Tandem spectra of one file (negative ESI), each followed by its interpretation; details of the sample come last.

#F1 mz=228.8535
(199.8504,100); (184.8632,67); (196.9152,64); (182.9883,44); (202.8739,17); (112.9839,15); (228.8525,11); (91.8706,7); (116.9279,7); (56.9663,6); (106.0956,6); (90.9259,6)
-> Reads as inorganic or metal-containing ion. Estimated probability 0.80. The spectrum may be mixed. Retention 10 s. Collision energy 21.5.

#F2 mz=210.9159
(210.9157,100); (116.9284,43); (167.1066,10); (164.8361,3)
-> Reads as inorganic or metal-containing ion. A better scan would help confirm this. Estimated probability 0.78. Retention 10 s. Collision energy 21.5.

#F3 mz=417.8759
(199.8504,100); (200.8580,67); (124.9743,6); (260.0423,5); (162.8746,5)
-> Reads as inorganic or metal-containing ion. A better scan would help confirm this. Estimated probability 0.78. Retention 10 s. Collision energy 21.5.

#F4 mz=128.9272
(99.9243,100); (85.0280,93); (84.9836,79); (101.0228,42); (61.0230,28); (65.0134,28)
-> Reads as inorganic or metal-containing ion. A better scan would help confirm this. Estimated probability 0.78. The spectrum may be mixed. Retention 10 s. Collision energy 21.5.

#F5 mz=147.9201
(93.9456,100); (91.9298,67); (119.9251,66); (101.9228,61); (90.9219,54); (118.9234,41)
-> Reads as inorganic or metal-containing ion. Estimated probability 0.80. Retention 10 s. Collision energy 21.5.

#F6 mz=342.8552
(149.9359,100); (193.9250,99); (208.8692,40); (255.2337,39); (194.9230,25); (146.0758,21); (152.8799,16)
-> Reads as inorganic or metal-containing ion. A better scan would help confirm this. Estimated probability 0.78. Retention 11 s. Collision energy 21.5.

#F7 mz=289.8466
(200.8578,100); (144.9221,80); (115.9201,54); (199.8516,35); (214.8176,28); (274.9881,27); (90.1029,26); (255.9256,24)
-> Reads as inorganic or metal-containing ion. Estimated probability 0.80. Retention 11 s. Collision energy 21.5.

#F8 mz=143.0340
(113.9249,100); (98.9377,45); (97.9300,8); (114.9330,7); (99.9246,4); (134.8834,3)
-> Reads as inorganic or metal-containing ion. Estimated probability 0.80. The spectrum may be mixed. Retention 11 s. Collision energy 21.5.

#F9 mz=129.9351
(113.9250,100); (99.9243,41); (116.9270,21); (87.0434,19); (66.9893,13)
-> Reads as inorganic or metal-containing ion. Estimated probability 0.80. Retention 11 s. Collision energy 21.5.

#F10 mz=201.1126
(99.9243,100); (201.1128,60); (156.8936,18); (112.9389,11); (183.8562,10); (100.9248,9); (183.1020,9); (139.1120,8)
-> Reads as inorganic or metal-containing ion. A better scan would help confirm this. Estimated probability 0.78. The spectrum may be mixed. Retention 12 s. Collision energy 21.5.

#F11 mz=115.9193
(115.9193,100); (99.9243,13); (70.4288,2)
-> Reads as inorganic or metal-containing ion. A better scan would help confirm this. Estimated probability 0.78. Retention 12 s. Collision energy 21.5.

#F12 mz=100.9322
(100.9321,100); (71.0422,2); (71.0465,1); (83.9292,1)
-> Reads as inorganic or metal-containing ion. A better scan would help confirm this. Estimated probability 0.78. Retention 12 s. Collision energy 21.5.

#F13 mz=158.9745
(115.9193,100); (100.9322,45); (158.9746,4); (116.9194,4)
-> Reads as inorganic or metal-containing ion. Estimated probability 0.80. Retention 12 s. Collision energy 21.5.

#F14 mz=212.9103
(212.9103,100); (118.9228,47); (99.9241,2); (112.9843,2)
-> Reads as inorganic or metal-containing ion. Estimated probability 0.80. Retention 12 s. Collision energy 21.5.

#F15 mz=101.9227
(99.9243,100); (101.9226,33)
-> Reads as inorganic or metal-containing ion. A better scan would help confirm this. Estimated probability 0.78. The spectrum may be mixed. Retention 13 s. Collision energy 21.5.

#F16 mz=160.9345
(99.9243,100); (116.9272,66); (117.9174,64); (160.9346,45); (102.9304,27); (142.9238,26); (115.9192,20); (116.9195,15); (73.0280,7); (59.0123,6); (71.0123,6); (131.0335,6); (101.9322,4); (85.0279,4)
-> Reads as inorganic or metal-containing ion. Estimated probability 0.80. The spectrum may be mixed. Retention 13 s. Collision energy 21.5.

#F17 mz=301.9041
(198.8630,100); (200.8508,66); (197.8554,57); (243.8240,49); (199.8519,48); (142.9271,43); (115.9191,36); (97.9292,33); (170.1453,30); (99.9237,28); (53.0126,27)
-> Reads as inorganic or metal-containing ion. Estimated probability 0.80. Retention 13 s. Collision energy 21.5.

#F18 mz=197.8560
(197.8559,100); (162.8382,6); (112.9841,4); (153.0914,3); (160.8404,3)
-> Reads as inorganic or metal-containing ion. Estimated probability 0.80. Retention 13 s. Collision energy 21.5.

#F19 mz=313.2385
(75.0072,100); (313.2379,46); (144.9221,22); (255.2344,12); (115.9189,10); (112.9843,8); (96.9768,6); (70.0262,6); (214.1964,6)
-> Likely formula C18H34O4 ([M-H]-, ion C18H33O4-). Much of the strong signal is not assigned to this ion. Retention 13 s. Collision energy 21.5.

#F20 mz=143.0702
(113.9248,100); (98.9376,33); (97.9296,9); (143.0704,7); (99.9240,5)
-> Reads as inorganic or metal-containing ion. Estimated probability 0.80. The spectrum may be mixed. Retention 13 s. Collision energy 21.5.

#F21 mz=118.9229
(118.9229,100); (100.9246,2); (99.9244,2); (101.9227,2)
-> Reads as inorganic or metal-containing ion. Estimated probability 0.80. Retention 14 s. Collision energy 21.5.

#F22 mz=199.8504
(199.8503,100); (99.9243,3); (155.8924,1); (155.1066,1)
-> Reads as inorganic or metal-containing ion. A better scan would help confirm this. Estimated probability 0.78. Retention 14 s. Collision energy 21.5.

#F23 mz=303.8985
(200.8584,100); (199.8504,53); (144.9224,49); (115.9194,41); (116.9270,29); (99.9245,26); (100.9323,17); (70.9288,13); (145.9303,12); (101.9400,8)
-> Reads as inorganic or metal-containing ion. Estimated probability 0.80. Retention 14 s. Collision energy 21.5.

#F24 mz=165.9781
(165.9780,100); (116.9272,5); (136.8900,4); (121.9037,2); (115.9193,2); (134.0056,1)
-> Reads as inorganic or metal-containing ion. Estimated probability 0.80. Retention 14 s. Collision energy 21.5.

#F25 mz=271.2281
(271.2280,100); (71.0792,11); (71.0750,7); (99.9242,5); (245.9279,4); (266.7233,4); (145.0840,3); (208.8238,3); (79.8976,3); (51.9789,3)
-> Ion formula probably C16H31O3-. A better scan would help confirm this. Retention 14 s. Collision energy 21.5.

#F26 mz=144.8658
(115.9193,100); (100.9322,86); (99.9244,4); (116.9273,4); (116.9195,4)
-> Reads as inorganic or metal-containing ion. Estimated probability 0.80. The spectrum may be mixed. Retention 15 s. Collision energy 21.5.

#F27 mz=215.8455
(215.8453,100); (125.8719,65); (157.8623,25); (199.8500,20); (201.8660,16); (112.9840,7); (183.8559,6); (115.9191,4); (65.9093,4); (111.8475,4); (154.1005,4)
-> Reads as inorganic or metal-containing ion. Estimated probability 0.80. The spectrum may be mixed. Retention 15 s. Collision energy 21.5.

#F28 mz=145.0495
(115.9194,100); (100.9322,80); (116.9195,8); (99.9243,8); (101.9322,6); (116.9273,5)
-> Reads as inorganic or metal-containing ion. Estimated probability 0.80. The spectrum may be mixed. Retention 15 s. Collision energy 21.5.

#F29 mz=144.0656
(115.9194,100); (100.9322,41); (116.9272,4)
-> Reads as inorganic or metal-containing ion. Estimated probability 0.80. Retention 16 s. Collision energy 21.5.

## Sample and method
Organism: Solanum lycopersicum
MS platform: Thermo Q Exactive Plus Orbitrap
Strain: Moneymaker
Extract: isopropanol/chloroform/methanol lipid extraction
Treatment: hypoxia (48 h waterlogging)
Method: C30 reversed phase, negative mode
Material: roots
Sample: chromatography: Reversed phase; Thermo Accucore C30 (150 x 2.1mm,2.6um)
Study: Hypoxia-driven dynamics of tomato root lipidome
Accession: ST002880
